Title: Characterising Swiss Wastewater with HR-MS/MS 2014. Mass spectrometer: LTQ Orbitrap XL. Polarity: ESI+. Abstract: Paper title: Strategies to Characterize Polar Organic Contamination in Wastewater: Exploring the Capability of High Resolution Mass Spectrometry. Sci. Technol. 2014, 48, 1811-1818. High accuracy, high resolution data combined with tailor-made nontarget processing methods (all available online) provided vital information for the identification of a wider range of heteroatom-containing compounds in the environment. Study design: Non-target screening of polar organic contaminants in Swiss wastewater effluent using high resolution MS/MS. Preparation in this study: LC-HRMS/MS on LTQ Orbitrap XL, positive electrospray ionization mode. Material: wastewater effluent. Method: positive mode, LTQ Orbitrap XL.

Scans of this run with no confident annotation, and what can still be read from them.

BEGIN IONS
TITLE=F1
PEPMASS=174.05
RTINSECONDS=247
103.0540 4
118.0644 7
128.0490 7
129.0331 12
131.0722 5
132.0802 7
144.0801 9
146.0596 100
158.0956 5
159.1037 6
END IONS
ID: Unassigned.

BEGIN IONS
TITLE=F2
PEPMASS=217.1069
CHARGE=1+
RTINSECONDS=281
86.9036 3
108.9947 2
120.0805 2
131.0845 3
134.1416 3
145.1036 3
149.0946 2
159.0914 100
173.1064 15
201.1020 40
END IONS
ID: Unknown.

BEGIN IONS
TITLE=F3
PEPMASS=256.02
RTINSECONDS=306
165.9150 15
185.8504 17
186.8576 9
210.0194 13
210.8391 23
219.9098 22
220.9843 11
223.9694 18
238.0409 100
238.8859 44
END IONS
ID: Reads as inorganic or metal-containing ion.

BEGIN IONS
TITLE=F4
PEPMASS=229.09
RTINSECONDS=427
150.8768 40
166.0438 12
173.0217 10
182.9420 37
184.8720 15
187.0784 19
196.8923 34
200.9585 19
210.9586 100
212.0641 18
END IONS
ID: Unknown.

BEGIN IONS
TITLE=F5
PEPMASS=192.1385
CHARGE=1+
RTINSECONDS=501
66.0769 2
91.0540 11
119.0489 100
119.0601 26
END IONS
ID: No annotation.

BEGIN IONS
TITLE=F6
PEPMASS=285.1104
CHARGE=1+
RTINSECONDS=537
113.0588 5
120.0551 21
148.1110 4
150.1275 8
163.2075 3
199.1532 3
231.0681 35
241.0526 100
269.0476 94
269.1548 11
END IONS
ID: Not annotated.

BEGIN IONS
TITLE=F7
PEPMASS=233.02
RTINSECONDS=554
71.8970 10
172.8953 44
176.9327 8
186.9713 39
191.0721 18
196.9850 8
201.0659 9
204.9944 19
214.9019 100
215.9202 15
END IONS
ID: Reads as inorganic or metal-containing ion.

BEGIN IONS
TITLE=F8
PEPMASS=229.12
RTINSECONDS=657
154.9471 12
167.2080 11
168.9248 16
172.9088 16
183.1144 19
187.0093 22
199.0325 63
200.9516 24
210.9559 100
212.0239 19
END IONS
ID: Not annotated.

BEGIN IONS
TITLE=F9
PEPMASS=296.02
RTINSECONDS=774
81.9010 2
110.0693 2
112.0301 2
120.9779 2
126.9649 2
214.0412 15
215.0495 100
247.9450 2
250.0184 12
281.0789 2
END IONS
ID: Not annotated.

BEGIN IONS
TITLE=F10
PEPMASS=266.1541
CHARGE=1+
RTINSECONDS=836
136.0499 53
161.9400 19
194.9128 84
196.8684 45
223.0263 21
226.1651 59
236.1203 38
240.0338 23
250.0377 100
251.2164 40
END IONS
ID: Not annotated.

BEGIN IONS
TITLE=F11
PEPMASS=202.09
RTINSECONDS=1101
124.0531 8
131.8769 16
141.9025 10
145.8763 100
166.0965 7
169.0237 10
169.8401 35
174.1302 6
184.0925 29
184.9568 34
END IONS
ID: Not annotated.

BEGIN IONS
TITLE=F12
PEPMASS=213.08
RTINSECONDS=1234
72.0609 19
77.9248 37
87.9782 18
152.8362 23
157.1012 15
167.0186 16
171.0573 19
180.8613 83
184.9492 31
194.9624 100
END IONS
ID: No annotation.

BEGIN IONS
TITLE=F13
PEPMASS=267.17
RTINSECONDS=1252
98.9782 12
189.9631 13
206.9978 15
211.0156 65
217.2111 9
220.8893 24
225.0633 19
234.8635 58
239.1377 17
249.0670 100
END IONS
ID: No confident match or formula.
